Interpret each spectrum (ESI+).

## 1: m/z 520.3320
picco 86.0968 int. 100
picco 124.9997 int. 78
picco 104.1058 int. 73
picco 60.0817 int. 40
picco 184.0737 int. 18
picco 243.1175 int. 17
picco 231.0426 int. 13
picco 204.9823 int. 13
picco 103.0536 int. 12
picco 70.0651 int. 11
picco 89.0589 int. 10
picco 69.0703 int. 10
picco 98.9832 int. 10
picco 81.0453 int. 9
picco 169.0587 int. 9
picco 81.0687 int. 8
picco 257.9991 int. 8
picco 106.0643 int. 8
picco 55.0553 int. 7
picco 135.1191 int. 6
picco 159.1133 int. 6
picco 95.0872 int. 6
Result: Tentative composition C22H50NO12+. A better scan would help confirm this. (p = 0.80). Eluted at 3.1 min.
Peak assignments: 69.0703 C5H9+ | 89.0589 C4H9O2+ | 103.0536 C8H7+ | 204.9823 C2H5O11+ | 243.1175 C19H15+

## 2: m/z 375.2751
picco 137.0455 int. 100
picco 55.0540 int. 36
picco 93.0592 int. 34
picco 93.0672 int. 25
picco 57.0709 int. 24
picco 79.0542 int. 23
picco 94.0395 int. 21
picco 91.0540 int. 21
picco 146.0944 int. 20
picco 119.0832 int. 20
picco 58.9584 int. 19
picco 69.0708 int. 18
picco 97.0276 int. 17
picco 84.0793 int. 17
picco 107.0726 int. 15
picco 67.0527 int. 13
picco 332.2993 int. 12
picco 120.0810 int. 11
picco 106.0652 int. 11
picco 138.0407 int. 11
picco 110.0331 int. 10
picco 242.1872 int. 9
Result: Low-mass fragments fit 120.0810 C8H10N+, 106.0652 C7H8N+, 94.0395 C4H4N3+, 91.0540 C7H7+, 79.0542 C6H7+, 55.0540 C4H7+. No formula scored well. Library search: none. Eluted at 3.1 min.

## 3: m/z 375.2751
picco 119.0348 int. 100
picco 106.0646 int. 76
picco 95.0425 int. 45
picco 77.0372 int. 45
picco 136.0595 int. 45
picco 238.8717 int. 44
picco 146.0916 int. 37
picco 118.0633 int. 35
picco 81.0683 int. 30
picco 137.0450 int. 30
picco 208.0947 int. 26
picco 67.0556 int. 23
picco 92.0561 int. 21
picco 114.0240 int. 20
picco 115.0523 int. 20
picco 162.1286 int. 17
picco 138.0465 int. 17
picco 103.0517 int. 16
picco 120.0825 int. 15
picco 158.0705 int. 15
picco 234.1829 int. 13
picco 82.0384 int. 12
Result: Low-mass fragments fit 158.0705 C9H8N3+, 146.0916 C5H12N3O2+, 106.0646 C7H8N+. No formula scored well. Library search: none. Eluted at 3.1 min.

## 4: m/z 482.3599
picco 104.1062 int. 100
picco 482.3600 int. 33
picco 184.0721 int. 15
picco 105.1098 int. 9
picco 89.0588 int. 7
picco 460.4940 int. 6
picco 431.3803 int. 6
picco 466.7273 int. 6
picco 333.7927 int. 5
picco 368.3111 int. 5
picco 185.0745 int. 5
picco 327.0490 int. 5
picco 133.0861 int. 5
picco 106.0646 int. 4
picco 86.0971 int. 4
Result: Likely the lipid LPC O-16:0 (C24H52NO6P, [M+H]+). A better scan would help confirm this. (p = 0.85). Eluted at 3.1 min.
Peak assignments: 86.0971 C5H12N+ | 104.1062 C5H14NO+ | 106.0646 C7H8N+ | 482.3600 C24H53NO6P+ precursor

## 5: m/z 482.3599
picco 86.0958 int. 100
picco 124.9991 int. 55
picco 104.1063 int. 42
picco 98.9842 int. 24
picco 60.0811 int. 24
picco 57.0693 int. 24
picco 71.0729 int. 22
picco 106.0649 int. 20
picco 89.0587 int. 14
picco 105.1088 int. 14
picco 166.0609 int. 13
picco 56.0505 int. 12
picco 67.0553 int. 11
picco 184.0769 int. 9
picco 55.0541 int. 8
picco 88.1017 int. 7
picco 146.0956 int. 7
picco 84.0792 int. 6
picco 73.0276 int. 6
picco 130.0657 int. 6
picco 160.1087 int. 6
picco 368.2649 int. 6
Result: C24H53NO6P+; most likely C24H52NO6P as [M+H]+. No structure assigned. Likely class: Glycerophospholipids. (p = 0.78). Eluted at 3.1 min.
Peak assignments: 55.0541 C4H7+ | 57.0693 C4H9+ | 60.0811 C3H10N+ | 73.0276 C3H5O2+ | 86.0958 C5H12N+ | 98.9842 H4O4P+ | 104.1063 C5H14NO+ | 106.0649 C7H8N+ | 124.9991 C2H6O4P+ | 130.0657 C9H8N+ | 146.0956 C10H12N+

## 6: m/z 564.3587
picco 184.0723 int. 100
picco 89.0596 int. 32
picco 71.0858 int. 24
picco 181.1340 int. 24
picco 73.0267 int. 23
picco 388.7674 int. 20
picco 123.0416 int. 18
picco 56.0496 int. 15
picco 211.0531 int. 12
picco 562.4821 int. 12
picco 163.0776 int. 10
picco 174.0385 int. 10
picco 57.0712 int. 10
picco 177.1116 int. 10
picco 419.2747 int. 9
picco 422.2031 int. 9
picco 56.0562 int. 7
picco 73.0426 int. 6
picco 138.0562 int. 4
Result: Low-mass fragments fit 89.0596 C4H9O2+, 71.0858 C5H11+, 56.0496 C3H6N+. No formula scored well. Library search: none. Eluted at 3.1 min.

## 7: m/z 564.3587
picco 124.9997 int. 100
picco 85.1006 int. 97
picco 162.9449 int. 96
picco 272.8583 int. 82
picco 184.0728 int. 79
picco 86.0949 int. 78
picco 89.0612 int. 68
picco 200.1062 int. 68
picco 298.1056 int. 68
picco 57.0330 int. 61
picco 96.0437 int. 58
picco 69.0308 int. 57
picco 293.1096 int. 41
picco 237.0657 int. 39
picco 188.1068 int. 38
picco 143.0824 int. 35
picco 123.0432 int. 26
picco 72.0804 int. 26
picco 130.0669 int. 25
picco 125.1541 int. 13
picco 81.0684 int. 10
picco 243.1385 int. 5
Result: Low-mass fragments fit 85.1006 C6H13+, 72.0804 C4H10N+, 57.0330 C3H5O+. No formula scored well. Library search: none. Eluted at 3.1 min.

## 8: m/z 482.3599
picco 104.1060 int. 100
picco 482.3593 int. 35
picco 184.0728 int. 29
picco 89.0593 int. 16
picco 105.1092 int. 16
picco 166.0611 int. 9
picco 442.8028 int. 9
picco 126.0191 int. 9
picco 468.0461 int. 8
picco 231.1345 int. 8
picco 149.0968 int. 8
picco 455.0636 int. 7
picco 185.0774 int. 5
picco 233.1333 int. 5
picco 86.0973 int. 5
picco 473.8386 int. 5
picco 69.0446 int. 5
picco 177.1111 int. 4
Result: Likely the lipid LPC O-16:0 (C24H52NO6P, [M+H]+). A better scan would help confirm this. (p = 0.85). Eluted at 3.1 min.
Peak assignments: 86.0973 C5H12N+ | 104.1060 C5H14NO+ | 126.0191 C5H4NO3+ | 149.0968 C10H13O+ | 482.3593 C24H53NO6P+ precursor

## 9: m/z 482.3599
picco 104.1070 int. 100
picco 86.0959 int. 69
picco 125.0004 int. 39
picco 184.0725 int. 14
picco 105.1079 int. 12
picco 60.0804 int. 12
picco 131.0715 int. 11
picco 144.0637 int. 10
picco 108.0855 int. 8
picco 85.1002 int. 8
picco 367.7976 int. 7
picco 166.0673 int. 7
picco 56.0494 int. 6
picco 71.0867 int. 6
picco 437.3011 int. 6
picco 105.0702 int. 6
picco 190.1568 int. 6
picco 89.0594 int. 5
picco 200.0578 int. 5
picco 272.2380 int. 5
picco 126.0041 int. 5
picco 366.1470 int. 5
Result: C24H53NO6P+; most likely C24H52NO6P as [M+H]+. No structure assigned. Likely class: Glycerophospholipids. (p = 0.92). Eluted at 3.1 min.
Peak assignments: 56.0494 C3H6N+ | 60.0804 C3H10N+ | 85.1002 C6H13+ | 86.0959 C5H12N+ | 104.1070 C5H14NO+ | 105.0702 C8H9+ | 125.0004 C2H6O4P+ | 437.3011 C22H46O6P+

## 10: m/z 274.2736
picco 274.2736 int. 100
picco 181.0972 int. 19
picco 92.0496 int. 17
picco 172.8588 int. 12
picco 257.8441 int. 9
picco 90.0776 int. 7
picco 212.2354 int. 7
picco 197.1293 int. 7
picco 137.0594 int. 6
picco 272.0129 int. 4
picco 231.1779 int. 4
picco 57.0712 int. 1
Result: The ion is C16H36NO2+. A better scan would help confirm this. Eluted at 3.1 min.

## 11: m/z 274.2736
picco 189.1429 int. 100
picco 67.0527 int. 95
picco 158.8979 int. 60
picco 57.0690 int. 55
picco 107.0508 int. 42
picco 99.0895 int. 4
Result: The ion is C16H36NO2+. Much of the strong signal is not assigned to this ion. Eluted at 3.1 min.

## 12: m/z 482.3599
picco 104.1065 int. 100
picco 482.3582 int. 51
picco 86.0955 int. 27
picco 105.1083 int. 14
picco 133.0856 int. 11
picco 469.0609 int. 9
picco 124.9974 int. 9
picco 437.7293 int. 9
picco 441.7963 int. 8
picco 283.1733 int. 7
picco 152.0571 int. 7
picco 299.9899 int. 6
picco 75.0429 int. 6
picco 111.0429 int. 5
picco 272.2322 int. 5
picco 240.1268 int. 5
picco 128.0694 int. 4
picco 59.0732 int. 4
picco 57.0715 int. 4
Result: Likely the lipid LPC O-16:0 (C24H52NO6P, [M+H]+). A better scan would help confirm this. (p = 0.85). Eluted at 3.1 min.
Peak assignments: 86.0955 C5H12N+ | 104.1065 C5H14NO+ | 482.3582 C24H53NO6P+ precursor

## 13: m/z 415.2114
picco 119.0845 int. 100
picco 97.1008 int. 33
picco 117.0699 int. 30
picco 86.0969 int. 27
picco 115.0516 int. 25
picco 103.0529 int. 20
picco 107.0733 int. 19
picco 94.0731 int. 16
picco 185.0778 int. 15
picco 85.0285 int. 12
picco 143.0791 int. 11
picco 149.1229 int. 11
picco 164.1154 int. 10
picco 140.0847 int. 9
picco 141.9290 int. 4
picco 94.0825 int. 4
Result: Low-mass fragments fit 117.0699 C9H9+, 97.1008 C7H13+, 86.0969 C5H12N+, 85.0285 C4H5O2+. No formula scored well. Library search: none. Eluted at 3.1 min.

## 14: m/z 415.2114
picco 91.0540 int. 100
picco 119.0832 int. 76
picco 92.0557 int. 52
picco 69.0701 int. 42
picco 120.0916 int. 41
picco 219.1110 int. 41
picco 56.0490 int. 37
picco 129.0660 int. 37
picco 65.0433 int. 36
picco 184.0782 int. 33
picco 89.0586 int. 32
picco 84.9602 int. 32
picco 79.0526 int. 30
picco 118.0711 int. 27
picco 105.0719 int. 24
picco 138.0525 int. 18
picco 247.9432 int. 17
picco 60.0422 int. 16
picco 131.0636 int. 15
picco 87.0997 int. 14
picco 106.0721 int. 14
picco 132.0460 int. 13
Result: Tentative composition C24H31O6+. Much of the strong signal is not assigned to this ion. Eluted at 3.1 min.

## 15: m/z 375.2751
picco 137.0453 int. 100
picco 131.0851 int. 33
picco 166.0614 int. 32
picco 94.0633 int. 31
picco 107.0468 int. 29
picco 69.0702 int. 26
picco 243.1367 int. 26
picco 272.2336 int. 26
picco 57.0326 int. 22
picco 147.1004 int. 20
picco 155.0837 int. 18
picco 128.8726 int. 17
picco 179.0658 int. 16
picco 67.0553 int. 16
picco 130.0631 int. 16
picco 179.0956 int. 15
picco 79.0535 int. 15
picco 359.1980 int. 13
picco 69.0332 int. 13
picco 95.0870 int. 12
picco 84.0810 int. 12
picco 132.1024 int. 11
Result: Low-mass fragments fit 132.1024 C6H14NO2+, 131.0851 C10H11+, 84.0810 C5H10N+, 79.0535 C6H7+, 69.0702 C5H9+, 57.0326 C3H5O+. No formula scored well. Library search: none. Eluted at 3.1 min.

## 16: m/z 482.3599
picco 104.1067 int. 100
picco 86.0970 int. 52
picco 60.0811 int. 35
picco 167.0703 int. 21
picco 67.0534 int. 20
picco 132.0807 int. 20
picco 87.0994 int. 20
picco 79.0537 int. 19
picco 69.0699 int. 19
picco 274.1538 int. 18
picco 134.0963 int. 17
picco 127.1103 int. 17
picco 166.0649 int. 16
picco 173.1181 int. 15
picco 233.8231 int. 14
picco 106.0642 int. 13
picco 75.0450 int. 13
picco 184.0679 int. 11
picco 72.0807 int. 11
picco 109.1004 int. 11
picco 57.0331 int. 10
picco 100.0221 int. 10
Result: Likely the lipid LPC O-16:0 (C24H52NO6P, [M+H]+). A better scan would help confirm this. (p = 0.76). Eluted at 3.2 min.
Peak assignments: 57.0331 C3H5O+ | 60.0811 C3H10N+ | 67.0534 C5H7+ | 69.0699 C5H9+ | 72.0807 C4H10N+ | 75.0450 C3H7O2+ | 79.0537 C6H7+ | 86.0970 C5H12N+ | 104.1067 C5H14NO+ | 106.0642 C7H8N+ | 109.1004 C8H13+ | 132.0807 C9H10N+ | 134.0963 C9H12N+ | 167.0703 C9H11O3+

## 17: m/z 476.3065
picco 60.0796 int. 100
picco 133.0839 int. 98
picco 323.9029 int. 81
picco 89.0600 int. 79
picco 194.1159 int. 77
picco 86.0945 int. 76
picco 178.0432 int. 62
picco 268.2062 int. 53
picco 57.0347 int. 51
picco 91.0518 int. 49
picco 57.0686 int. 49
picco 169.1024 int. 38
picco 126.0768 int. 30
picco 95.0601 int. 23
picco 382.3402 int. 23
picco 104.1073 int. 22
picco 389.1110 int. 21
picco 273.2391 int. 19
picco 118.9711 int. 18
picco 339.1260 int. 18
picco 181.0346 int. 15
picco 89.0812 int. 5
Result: The ion is C20H46NO11+. A better scan would help confirm this. Much of the strong signal is not assigned to this ion. Eluted at 3.2 min.

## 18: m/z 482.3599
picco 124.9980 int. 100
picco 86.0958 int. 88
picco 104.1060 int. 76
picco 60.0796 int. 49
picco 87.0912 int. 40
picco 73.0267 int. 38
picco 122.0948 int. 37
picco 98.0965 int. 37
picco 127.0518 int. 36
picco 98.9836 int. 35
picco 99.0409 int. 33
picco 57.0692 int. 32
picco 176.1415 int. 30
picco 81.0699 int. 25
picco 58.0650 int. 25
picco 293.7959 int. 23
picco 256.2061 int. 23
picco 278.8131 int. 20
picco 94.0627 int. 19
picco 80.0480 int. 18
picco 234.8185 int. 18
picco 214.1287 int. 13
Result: The ion is C24H53NO6P+. A better scan would help confirm this. Eluted at 3.2 min.

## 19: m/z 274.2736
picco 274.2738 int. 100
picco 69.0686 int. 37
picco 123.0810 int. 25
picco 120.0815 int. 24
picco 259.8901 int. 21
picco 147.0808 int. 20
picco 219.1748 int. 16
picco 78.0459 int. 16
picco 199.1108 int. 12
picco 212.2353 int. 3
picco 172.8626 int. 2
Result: The ion is C16H36NO2+. A better scan would help confirm this. Eluted at 3.2 min.

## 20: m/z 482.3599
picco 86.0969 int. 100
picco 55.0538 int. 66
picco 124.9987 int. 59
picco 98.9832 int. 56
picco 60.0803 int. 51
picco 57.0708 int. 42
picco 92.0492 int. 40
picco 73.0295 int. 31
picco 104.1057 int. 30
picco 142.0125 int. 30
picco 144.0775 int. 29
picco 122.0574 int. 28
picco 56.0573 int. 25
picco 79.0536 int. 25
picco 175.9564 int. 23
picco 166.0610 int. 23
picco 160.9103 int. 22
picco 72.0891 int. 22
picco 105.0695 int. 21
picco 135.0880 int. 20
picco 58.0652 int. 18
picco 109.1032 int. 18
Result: Likely the lipid LPC O-16:0 (C24H52NO6P, [M+H]+). A better scan would help confirm this. (p = 0.75). Eluted at 3.2 min.
Peak assignments: 55.0538 C4H7+ | 57.0708 C4H9+ | 58.0652 C3H8N+ | 60.0803 C3H10N+ | 79.0536 C6H7+ | 86.0969 C5H12N+ | 92.0492 C6H6N+ | 98.9832 H4O4P+ | 105.0695 C8H9+

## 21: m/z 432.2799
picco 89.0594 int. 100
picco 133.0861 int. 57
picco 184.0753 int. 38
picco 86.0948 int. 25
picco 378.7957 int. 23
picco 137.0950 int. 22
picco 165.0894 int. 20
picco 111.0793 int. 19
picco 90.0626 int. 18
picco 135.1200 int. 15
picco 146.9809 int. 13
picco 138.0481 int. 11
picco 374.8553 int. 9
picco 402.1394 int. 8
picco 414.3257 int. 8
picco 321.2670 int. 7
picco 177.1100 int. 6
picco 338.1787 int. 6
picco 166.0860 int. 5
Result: Low-mass fragments fit 133.0861 C6H13O3+, 89.0594 C4H9O2+. No formula scored well. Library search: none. Eluted at 3.2 min.

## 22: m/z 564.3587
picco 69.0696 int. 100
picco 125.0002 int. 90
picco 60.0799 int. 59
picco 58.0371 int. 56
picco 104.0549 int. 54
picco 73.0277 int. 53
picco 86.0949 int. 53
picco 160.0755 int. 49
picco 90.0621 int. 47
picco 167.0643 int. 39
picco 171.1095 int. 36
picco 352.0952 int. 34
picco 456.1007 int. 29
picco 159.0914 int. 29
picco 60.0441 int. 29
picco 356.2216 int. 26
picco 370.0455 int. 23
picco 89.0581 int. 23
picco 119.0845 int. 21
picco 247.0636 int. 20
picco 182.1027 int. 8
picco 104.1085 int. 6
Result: Tentative composition C24H54NO13+. A better scan would help confirm this. Eluted at 3.2 min.

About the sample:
Species: Tunicata
Instrument: 6545 Q-TOF LC/MS
Preparation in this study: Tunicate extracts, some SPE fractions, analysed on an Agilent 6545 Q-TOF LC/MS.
Material: tunicate
Method: Agilent 6545 Q-TOF LC/MS
Title: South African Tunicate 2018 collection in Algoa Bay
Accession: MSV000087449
